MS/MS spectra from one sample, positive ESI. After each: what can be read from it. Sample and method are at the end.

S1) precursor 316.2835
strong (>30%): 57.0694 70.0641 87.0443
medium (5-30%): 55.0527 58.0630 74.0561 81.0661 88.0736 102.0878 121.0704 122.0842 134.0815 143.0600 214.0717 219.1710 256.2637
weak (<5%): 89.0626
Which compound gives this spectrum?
The ion is C18H38NO3+. This scan alone may not settle the call. Confidence 0.97. Retention 2.1 min.

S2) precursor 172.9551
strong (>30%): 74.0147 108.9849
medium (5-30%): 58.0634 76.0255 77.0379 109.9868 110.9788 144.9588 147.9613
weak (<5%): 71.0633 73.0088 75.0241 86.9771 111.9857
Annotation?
Tentative composition C7H3Cl2O+. Confidence 0.60. Retention 2.2 min.
Candidates for C7H4Cl2O2 [M+H-H2O]+, with the chance of each: 0.45 2,6-dichlorobenzoic acid, O=C(O)c1c(Cl)cccc1Cl; 0.55 not listed

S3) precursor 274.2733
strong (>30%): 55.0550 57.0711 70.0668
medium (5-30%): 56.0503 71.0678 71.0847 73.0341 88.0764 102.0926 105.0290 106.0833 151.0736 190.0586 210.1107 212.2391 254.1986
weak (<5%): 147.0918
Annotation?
Ion C16H36NO2+, likely [M+NH4]+ of C16H32O2; structure open. This scan alone may not settle the call. Confidence 0.93. Retention 2.0 min.

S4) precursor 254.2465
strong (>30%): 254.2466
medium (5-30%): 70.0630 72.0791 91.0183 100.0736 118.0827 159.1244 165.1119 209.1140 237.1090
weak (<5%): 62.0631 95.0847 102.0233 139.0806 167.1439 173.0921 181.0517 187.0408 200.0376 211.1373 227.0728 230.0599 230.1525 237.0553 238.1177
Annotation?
The ion is C16H32NO+. This scan alone may not settle the call. Retention 2.0 min.

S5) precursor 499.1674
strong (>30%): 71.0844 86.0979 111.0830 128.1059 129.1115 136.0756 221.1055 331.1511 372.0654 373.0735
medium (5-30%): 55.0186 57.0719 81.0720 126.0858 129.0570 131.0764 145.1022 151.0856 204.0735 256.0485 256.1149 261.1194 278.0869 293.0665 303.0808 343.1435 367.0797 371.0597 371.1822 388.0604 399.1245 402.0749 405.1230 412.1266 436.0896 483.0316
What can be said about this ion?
By mass alone: 129.1115 C5H13N4+, 71.0844 C5H11+, 55.0186 C3H3O+. No formula scored well. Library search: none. Retention 2.1 min.

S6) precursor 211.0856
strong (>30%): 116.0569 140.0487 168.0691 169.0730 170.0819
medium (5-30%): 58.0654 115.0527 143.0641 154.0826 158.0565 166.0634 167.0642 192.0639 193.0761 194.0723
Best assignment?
Neutral losses: CH3NO to 166.0634. The ion is C13H11N2O+. This scan alone may not settle the call. Retention 1.9 min.

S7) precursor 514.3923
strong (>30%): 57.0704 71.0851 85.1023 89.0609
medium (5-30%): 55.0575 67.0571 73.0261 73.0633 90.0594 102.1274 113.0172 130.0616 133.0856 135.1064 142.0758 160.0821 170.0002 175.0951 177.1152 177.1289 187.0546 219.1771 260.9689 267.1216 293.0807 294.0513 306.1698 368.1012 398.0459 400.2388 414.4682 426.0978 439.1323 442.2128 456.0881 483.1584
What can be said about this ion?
Tentative composition C25H56NO9+. This scan alone may not settle the call. Confidence 0.73. Retention 2.2 min.

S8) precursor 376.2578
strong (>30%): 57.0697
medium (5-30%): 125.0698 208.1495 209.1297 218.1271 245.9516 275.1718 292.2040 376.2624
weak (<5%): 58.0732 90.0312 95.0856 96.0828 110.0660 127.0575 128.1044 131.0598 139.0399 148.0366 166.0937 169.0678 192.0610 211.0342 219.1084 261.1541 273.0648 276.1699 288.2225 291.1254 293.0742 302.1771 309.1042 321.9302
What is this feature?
Ion C21H34N3O3+, likely [M+H]+ of C21H33N3O3; structure open. Confidence 0.77. Retention 2.1 min.
Candidates for C21H33N3O3 [M+H]+, with the chance of each: 0.26 CC(C)(C)C(=O)Nc1cc(NC(=O)C(C)(C)C)cc(NC(=O)C(C)(C)C)c1; 0.74 not listed

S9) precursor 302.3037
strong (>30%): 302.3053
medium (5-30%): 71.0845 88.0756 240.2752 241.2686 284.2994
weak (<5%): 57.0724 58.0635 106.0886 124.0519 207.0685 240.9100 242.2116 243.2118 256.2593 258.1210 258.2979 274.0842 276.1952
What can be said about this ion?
Ion C18H40NO2+, likely [M+H]+ of C18H39NO2; structure open. Retention 2.2 min.

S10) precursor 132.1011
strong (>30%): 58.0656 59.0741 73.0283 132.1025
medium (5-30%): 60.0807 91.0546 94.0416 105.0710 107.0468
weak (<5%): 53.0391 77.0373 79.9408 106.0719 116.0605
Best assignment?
Neutral losses: C3H9N to 73.0283. Ion C6H14NO2+, likely [M+H]+ of C6H13NO2; structure open. Confidence 0.89. Retention 1.9 min.
Candidates for C6H13NO2 [M+H]+, with the chance of each: 0.55 Beta-alanine betaine, C[N+](C)(C)CCC(=O)[O-]; 0.45 not listed

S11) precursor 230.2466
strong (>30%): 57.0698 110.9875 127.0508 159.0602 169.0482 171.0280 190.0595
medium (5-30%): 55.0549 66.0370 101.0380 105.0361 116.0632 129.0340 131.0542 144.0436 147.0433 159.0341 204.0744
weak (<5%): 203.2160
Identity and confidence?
The ion is C14H32NO+. This scan alone may not settle the call. Some main peaks are unassigned, so the spectrum may be mixed. Retention 2.0 min.

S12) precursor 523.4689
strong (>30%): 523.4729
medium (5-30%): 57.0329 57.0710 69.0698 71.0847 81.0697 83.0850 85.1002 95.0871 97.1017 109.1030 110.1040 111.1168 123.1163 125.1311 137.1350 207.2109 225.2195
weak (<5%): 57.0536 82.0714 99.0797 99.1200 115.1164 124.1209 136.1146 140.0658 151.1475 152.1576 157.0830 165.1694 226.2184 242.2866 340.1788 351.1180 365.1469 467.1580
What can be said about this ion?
Ion C33H63O4+, likely [M+H-H2O]+ of C33H64O5; structure open. Likely class: Glycerolipids. This scan alone may not settle the call. Confidence 0.88. Retention 2.2 min.

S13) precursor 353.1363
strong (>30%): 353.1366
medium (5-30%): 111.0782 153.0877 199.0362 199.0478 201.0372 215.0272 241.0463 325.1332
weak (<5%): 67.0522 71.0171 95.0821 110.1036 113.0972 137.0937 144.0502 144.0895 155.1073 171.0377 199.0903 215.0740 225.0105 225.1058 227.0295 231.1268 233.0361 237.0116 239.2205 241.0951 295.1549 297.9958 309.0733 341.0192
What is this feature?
By mass alone: 155.1073 C9H15O2+, 113.0972 C7H13O+. No formula scored well. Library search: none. Retention 2.1 min.

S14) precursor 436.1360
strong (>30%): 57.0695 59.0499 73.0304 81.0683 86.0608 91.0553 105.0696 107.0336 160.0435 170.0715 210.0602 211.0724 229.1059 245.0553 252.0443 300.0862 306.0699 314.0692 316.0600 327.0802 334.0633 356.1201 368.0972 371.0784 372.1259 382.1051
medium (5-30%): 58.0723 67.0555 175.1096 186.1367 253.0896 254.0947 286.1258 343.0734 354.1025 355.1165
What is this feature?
Neutral losses: 3 H2O to 382.1051. By mass alone: 86.0608 C4H8NO+, 59.0499 C3H7O+, 57.0695 C4H9+. Tentative formulas, best first: C16H26N3O9S+ (96% of fragment height). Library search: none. Retention 2.2 min.

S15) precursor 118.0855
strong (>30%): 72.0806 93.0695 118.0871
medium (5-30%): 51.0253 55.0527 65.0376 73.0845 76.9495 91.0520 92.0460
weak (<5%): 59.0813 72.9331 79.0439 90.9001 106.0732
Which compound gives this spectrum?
Neutral losses: CH2O2 to 72.0806. Fragment formulas: 72.0806 C4H10N+, 65.0376 C5H5+, 55.0527 C4H7+. The ion is C5H12NO2+. Retention 2.1 min.

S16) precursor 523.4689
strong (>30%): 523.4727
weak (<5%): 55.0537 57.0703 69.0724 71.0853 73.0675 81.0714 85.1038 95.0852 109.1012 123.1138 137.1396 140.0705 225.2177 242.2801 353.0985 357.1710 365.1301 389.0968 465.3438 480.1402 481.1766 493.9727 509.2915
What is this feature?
The ion is C33H63O4+. This scan alone may not settle the call. Retention 2.2 min.

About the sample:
Sample origin: Antarctic bacteria
Instrument: Agilent QTOF
Study design: Antarctic bacterial strains were grown in several culture media and exposed to elicitors (sodium nitroprusside, lipopolysaccharide, coculture) to activate silent secondary metabolite production. Ethyl acetate extracts were profiled by LC-QTOF-MS/MS and molecular networking, with uninoculated media as controls.
Run details: medium: YES; treatment: untreated control
Data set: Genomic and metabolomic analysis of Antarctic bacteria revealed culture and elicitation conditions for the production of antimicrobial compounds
Keywords: Metabolome, Antarctic, Bacteria
